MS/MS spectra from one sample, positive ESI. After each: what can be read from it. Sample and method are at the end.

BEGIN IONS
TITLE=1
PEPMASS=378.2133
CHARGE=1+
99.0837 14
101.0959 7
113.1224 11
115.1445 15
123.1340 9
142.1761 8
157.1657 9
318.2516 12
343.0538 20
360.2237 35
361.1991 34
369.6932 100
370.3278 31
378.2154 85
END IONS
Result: Ion formula probably C17H32NO8+. A better scan would help confirm this. Much of the strong signal is not assigned to this ion. It comes off at 2.0 min.

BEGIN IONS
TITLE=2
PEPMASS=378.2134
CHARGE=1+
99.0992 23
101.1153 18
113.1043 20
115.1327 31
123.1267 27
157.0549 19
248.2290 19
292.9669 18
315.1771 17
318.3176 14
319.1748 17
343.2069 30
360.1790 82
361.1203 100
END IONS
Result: Ion formula probably C17H32NO8+. A better scan would help confirm this. It comes off at 1.4 min.

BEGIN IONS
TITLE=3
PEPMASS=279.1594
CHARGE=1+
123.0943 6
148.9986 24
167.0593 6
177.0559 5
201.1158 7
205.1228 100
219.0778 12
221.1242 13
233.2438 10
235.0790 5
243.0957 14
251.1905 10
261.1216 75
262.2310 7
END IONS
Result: Ion C16H23O4+, likely [M+H]+ of C16H22O4; structure open. It comes off at 1.9 min.

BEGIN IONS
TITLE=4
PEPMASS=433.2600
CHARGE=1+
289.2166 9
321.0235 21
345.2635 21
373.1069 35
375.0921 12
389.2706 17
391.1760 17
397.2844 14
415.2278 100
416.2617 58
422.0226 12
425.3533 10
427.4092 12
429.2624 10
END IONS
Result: Losses from the precursor: HCl to 397.2844, CO2 to 389.2706. Formula: undetermined. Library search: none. It comes off at 2.1 min.

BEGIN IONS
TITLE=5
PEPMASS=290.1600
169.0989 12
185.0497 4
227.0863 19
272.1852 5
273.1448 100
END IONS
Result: Composition C13H24NO6+; not identified further. A better scan would help confirm this. Much of the strong signal is not assigned to this ion. It comes off at 1.8 min.

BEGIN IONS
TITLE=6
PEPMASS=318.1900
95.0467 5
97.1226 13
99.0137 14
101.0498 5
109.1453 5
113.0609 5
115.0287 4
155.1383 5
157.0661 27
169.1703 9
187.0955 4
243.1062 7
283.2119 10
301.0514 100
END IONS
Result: Composition C15H28NO6+; not identified further. A better scan would help confirm this. Much of the strong signal is not assigned to this ion. It comes off at 1.9 min.

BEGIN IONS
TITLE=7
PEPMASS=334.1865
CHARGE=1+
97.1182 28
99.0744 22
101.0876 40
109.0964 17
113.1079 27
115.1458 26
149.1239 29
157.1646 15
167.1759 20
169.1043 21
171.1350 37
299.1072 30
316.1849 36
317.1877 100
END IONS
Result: Fragments with one fitting formula: 113.1079 C6H13N2+. Formula: undetermined. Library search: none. It comes off at 1.3 min.

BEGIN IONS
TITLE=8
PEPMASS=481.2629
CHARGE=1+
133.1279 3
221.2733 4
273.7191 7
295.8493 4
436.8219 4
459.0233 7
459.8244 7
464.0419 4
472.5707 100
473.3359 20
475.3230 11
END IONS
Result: Composition C20H42NaO11+; not identified further. This ion alone may not settle the call. It comes off at 2.5 min.

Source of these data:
Mass spectrometer: LTQ Velos ETD
Run type: pooled QC
Method: LC-MS/MS lipidomics, positive mode
Project: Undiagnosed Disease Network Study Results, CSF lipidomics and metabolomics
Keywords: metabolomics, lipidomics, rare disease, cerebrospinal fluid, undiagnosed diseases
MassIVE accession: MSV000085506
